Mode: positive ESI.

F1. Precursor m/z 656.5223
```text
639.5483 : 4
639.5134 : 4
639.4922 : 19
639.4340 : 4
621.5356 : 6
621.4758 : 8
621.4355 : 6
621.4109 : 5
591.3776 : 18
579.3491 : 7
509.4565 : 4 (C32H61O4+ (C9H9NO lost))
385.2743 : 23 (C25H37O3+)
311.2576 : 100 (C19H35O3+)
309.0482 : 18
293.2277 : 6 (C22H29+)
281.0205 : 4
219.2129 : 3
135.1180 : 4
```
Ion C41H70NO5+, likely [M+NH4]+ of C41H66O5; structure open. This scan alone may not settle the call. Estimated probability 0.91. Eluted at 7.0 min.

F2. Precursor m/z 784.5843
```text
784.5850 : 100 (C42H84NNaO8P+ precursor)
725.5103 : 12 (C39H75NaO8P+ (C3H9N lost))
643.5544 : 2
629.5451 : 1
601.5158 : 7
579.5346 : 3
184.0724 : 5
146.9819 : 1 (C2H5NaO4P+)
```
Tentative composition C42H84NNaO8P+. Estimated probability 0.53. Eluted at 7.1 min.

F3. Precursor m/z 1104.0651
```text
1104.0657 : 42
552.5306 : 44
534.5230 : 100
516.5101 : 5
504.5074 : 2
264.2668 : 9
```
Tentative composition C70H139N2O6+. Some main peaks are unassigned, so the spectrum may be mixed. Eluted at 7.2 min.

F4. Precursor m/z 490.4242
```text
490.4274 : 29 (C31H56NO3+ precursor)
473.3977 : 100 (C31H53O3+ (NH3 lost))
431.3889 : 5 (C29H51O2+ (C2H5NO lost))
207.1006 : 47 (C12H15O3+)
165.0916 : 10 (C10H13O2+)
```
Likely alpha-TOCHOPHERYL ACETATE, CC(=O)Oc1c(C)c(C)c2c(c1C)CCC(C)(CCCC(C)CCCC(C)CCCC(C)C)O2 or a close isomer (C31H52O3, [M+NH4]+). Estimated probability 0.76. Eluted at 7.2 min.
Ranked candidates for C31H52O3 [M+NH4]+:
alpha-TOCHOPHERYL ACETATE, CC(=O)Oc1c(C)c(C)c2c(c1C)CCC(C)(CCCC(C)CCCC(C)CCCC(C)C)O2, p=0.76
not listed, p=0.24

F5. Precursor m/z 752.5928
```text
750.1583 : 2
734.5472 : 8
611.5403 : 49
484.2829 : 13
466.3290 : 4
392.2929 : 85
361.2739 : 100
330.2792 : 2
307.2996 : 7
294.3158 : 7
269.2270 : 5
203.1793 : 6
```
Formula candidates: C44H83NO6P+, score 0.31. Eluted at 7.3 min.

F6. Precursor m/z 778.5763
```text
778.5756 : 100 (C45H81NO7P+ precursor)
760.5640 : 3 (C45H79NO6P+ (H2O lost))
637.5558 : 23 (C43H73O3+ (C2H8NO4P lost))
510.2958 : 5 (C27H45NO6P+)
466.3292 : 1
418.3094 : 3
415.3223 : 1
392.2928 : 32
389.3059 : 1
387.2897 : 60 (C25H39O3+)
361.2741 : 3 (C23H37O3+)
307.2987 : 2 (C21H39O+)
294.3158 : 2
184.0735 : 1
```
Tentatively the lipid PE O-40:6 (C45H80NO7P, [M+H]+). Estimated probability 0.55. Eluted at 7.3 min.

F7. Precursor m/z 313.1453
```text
313.1476 : 32
295.2683 : 2
295.2111 : 6
205.0843 : 20
149.0229 : 100 (C8H5O3+ (C11H16O lost))
121.0308 : 3
91.0544 : 67 (C7H7+)
```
Likely Benzyl butyl phthalate, CCCCOC(=O)c1ccccc1C(=O)OCc1ccccc1 or a close isomer (C19H20O4, [M+H]+). Estimated probability 0.83. Eluted at 7.4 min.
Ranked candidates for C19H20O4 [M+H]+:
Benzyl butyl phthalate, CCCCOC(=O)c1ccccc1C(=O)OCc1ccccc1, p=0.83
not listed, p=0.17

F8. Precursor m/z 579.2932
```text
579.2976 : 17 (C32H44NaO8+ precursor)
301.1404 : 100 (C16H22NaO4+)
```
Ion formula C32H44NaO8+; adduct and structure open. This scan alone may not settle the call. Estimated probability 0.91. Eluted at 7.4 min.

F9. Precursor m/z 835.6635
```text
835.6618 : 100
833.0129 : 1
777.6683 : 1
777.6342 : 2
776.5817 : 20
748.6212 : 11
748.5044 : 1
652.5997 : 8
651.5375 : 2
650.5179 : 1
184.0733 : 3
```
Tentative composition C47H93N2NaO6P+. Eluted at 7.4 min.

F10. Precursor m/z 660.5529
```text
660.5554 : 100 (C41H74NO5+ precursor)
643.5302 : 40 (C41H71O5+ (NH3 lost))
642.6102 : 3
625.5170 : 19 (C41H69O4+ (H2O + NH3 lost))
415.3199 : 5 (C27H43O3+)
389.3004 : 21
387.2848 : 5
361.2605 : 2
339.2800 : 3
337.2825 : 3
337.2679 : 3
315.2798 : 4
315.2573 : 4
314.2746 : 2
313.2749 : 13 (C19H37O3+)
311.2564 : 25 (C19H35O3+)
297.2520 : 4
285.2436 : 5 (C17H33O3+)
```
Ion C41H74NO5+, likely [M+NH4]+ of C41H70O5; structure open. Estimated probability 0.76. Eluted at 7.5 min.

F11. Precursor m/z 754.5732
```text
754.5750 : 100 (C43H81NO7P+ precursor)
736.5581 : 2
695.5591 : 1
613.5522 : 15 (C41H73O3+ (C2H8NO4P lost))
486.2968 : 2 (C25H45NO6P+)
392.2918 : 16 (C20H43NO4P+)
391.3214 : 10 (C25H43O3+)
364.2600 : 4 (C18H39NO4P+)
363.2899 : 25 (C23H39O3+)
307.2992 : 1
294.3161 : 1
271.2396 : 1
```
Tentatively the lipid PE O-38:4 (C43H80NO7P, [M+H]+). Estimated probability 0.59. Eluted at 7.5 min.

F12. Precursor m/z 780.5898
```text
780.5896 : 100 (C45H83NO7P+ precursor)
762.5790 : 5 (C45H81NO6P+ (H2O lost))
639.5722 : 37 (C43H75O3+ (C2H8NO4P lost))
512.3138 : 8 (C27H47NO6P+)
466.3276 : 2
417.3365 : 5 (C27H45O3+)
392.2925 : 52
391.3219 : 2
389.3049 : 85 (C25H41O3+)
364.2596 : 2
307.2986 : 4 (C21H39O+)
294.3154 : 4 (C20H40N+)
```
Tentatively the lipid PE O-40:5 (C45H82NO7P, [M+H]+). Estimated probability 0.52. Eluted at 7.5 min.

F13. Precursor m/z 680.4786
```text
680.4820 : 16 (C42H67NO4P+ precursor)
663.4538 : 100 (C42H64O4P+ (NH3 lost))
607.3921 : 34 (C38H56O4P+ (C4H11N lost))
551.3291 : 23 (C34H48O4P+ (C8H19N lost))
495.2669 : 19 (C30H40O4P+ (C12H27N lost))
439.2045 : 5 (C26H32O4P+)
```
Likely Tris(2,4-di-tert-butylphenyl)phosphate, CC(C)(C)c1ccc(OP(=O)(Oc2ccc(C(C)(C)C)cc2C(C)(C)C)Oc2ccc(C(C)(C)C)cc2C(C)(C)C)c(C(C)(C)C)c1 or a close isomer (C42H63O4P, [M+NH4]+). Estimated probability 0.78. Eluted at 7.6 min.
Ranked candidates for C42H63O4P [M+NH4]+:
Tris(2,4-di-tert-butylphenyl)phosphate, CC(C)(C)c1ccc(OP(=O)(Oc2ccc(C(C)(C)C)cc2C(C)(C)C)Oc2ccc(C(C)(C)C)cc2C(C)(C)C)c(C(C)(C)C)c1, p=0.42
tris(3,5-ditert-butylphenyl) phosphate, CC(C)(C)c1cc(OP(=O)(Oc2cc(C(C)(C)C)cc(C(C)(C)C)c2)Oc2cc(C(C)(C)C)cc(C(C)(C)C)c2)cc(C(C)(C)C)c1, p=0.04
not listed, p=0.54

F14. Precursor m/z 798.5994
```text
798.6097 : 100 (C45H85NO8P+ precursor)
788.6838 : 7
787.6690 : 21
780.6958 : 3
780.6680 : 9
750.5798 : 4 (C44H81NO6P+ (CH4O2 lost))
657.5825 : 84 (C43H77O4+ (C2H8NO4P lost))
626.5771 : 2
618.6155 : 3
184.0742 : 7 (C5H15NO4P+)
```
Tentative composition C45H85NO8P+. Estimated probability 0.57. Eluted at 7.6 min.

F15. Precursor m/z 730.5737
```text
730.5754 : 100 (C41H81NO7P+ precursor)
712.5669 : 2
589.5571 : 19 (C39H73O3+ (C2H8NO4P lost))
462.2984 : 4 (C23H45NO6P+)
392.2935 : 28
367.3218 : 4 (C23H43O3+)
364.2610 : 2
341.3048 : 1
339.2901 : 53 (C21H39O3+)
307.2992 : 2 (C21H39O+)
294.3161 : 2
```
Tentatively the lipid PE O-36:2 (C41H80NO7P, [M+H]+). Estimated probability 0.55. Eluted at 7.6 min.

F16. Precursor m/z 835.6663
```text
835.6653 : 100 (C47H93N2NaO6P+ precursor)
776.5923 : 22 (C44H84NNaO6P+ (C3H9N lost))
652.5998 : 12
```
Ion C47H93N2NaO6P+, likely [M+Na]+ of C47H93N2O6P; structure open. Estimated probability 0.75. Eluted at 7.6 min.

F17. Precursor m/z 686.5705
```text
686.5708 : 100 (C43H76NO5+ precursor)
669.5454 : 31 (C43H73O5+ (NH3 lost))
651.5338 : 12 (C43H71O4+ (H2O + NH3 lost))
413.3041 : 7 (C27H41O3+)
408.3098 : 3
391.2825 : 93 (C24H39O4+)
387.2887 : 8 (C25H39O3+)
365.3078 : 8
361.2777 : 2
339.2886 : 10 (C21H39O3+)
313.2727 : 21 (C19H37O3+)
279.1602 : 29 (C16H23O4+)
261.1509 : 3
205.0865 : 7 (C12H13O3+)
167.0324 : 7
149.0227 : 27 (C8H5O3+)
113.1327 : 2
```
Tentative composition C43H76NO5+. Eluted at 7.7 min.

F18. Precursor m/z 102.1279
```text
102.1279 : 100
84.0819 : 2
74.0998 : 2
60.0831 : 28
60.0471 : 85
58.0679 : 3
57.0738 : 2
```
Tentative composition C6H16N+. Eluted at 7.8 min.

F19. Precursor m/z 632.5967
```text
615.5319 : 8
614.5865 : 100 (C41H76NO2+ (H2O lost))
597.5261 : 4
596.5764 : 10 (C41H74NO+ (2 H2O lost))
584.5942 : 3
280.2596 : 2
265.2731 : 4
264.2689 : 6 (C18H34N+)
262.2520 : 20 (C18H32N+)
250.2527 : 17 (C17H32N+)
```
Ion C41H78NO3+, likely [M+H]+ of C41H77NO3; structure open. Class: Sphingolipids. Estimated probability 0.98. Eluted at 7.8 min.

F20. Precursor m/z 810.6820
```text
810.6807 : 29 (C48H92NO8+ precursor)
793.6732 : 3
792.6708 : 100 (C48H90NO7+ (H2O lost))
648.6299 : 10 (C42H82NO3+ (C6H10O5 lost))
630.6183 : 58 (C42H80NO2+ (C6H12O6 lost))
614.6245 : 4 (C42H80NO+ (C6H12O7 lost))
612.6091 : 20 (C42H78NO+ (C6H14O7 lost))
600.6089 : 3
282.2799 : 4
264.2685 : 18 (C18H34N+)
252.2690 : 3
```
Tentatively the lipid HexCer 42:2;O2 (C48H91NO8, [M+H]+). Estimated probability 0.55. Eluted at 7.9 min.

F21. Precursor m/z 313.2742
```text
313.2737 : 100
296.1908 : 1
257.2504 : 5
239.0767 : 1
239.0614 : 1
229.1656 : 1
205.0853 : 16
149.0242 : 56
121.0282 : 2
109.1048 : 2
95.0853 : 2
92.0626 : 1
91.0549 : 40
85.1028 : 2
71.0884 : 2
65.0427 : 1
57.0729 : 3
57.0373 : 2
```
Ion formula C19H37O3+; adduct and structure open. May be an in-source fragment. Eluted at 7.9 min.

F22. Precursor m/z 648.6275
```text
648.6279 : 39 (C42H82NO3+ precursor)
630.6163 : 100 (C42H80NO2+ (H2O lost))
612.6061 : 9 (C42H78NO+ (2 H2O lost))
600.6055 : 3
282.2757 : 4
264.2689 : 26 (C18H34N+)
252.2730 : 2
```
Tentatively the lipid Cer 42:2;O2 (C42H81NO3, [M+H]+). Estimated probability 0.55. Eluted at 7.9 min.

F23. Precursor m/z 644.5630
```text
627.5392 : 17
387.2898 : 100 (C25H39O3+)
361.2744 : 51 (C23H37O3+)
269.2274 : 2
266.2841 : 5 (C18H36N+)
240.2691 : 6 (C16H34N+)
```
Tentative composition C41H74NO4+. Eluted at 8.0 min.

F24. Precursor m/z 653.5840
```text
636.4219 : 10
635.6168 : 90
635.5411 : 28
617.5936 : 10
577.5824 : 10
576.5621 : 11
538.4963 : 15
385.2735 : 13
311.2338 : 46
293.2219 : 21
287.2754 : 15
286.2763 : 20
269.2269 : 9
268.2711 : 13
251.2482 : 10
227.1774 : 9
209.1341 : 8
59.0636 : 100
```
Ion formula C42H78NaO3+; adduct and structure open. This ion alone may not settle the call. Eluted at 8.0 min.

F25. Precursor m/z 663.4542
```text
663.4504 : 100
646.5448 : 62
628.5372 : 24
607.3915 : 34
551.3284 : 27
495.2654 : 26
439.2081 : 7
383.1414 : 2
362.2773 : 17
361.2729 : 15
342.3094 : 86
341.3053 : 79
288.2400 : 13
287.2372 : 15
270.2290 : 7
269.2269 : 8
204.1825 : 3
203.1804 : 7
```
Tentative composition C42H64O4P+. Eluted at 8.0 min.

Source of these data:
Species: Mus musculus
Study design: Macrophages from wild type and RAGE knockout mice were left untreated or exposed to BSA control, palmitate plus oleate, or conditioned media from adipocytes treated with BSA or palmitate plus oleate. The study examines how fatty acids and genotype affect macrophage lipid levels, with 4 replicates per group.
Material: macrophages
Method: QTOF positive mode
Genotype: RAGE knockout
Title: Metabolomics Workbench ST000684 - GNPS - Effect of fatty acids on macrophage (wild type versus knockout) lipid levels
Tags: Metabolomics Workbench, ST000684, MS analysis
